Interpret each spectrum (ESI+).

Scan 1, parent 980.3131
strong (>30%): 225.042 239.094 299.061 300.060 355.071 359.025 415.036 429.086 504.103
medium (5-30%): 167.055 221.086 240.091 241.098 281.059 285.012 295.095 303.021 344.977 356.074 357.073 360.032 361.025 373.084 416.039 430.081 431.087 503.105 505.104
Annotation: Likely siloxane background ion. RT 19.3 min.

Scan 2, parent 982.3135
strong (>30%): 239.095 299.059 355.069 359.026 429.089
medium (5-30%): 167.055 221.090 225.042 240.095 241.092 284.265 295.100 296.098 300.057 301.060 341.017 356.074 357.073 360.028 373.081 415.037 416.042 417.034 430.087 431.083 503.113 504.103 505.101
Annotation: Likely siloxane background ion. RT 19.6 min.

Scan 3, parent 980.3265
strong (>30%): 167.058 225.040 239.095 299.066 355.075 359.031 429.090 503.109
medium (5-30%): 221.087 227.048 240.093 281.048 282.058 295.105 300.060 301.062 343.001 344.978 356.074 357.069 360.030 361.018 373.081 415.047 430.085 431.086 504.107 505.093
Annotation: Likely siloxane background ion. RT 19.9 min.

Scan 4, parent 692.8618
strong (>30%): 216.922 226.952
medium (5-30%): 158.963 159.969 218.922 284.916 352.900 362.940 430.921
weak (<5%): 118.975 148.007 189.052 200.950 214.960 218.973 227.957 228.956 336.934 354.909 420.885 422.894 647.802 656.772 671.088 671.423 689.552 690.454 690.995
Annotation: Likely inorganic or metal-containing ion. RT 20.2 min.

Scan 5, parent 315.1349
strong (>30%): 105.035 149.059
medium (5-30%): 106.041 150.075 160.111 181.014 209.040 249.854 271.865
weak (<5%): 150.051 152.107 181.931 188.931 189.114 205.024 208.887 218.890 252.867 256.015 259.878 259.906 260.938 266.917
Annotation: Tentative formulas, best first: C17H19N2O4+ (score 0.47, explains 54%). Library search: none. RT 20.7 min.

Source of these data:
Organism listed for the study: Colostethus panamansis
MS platform: maXis
Setting: ventral skin
Extract: ethyl acetate
Medium: R2A broth
Data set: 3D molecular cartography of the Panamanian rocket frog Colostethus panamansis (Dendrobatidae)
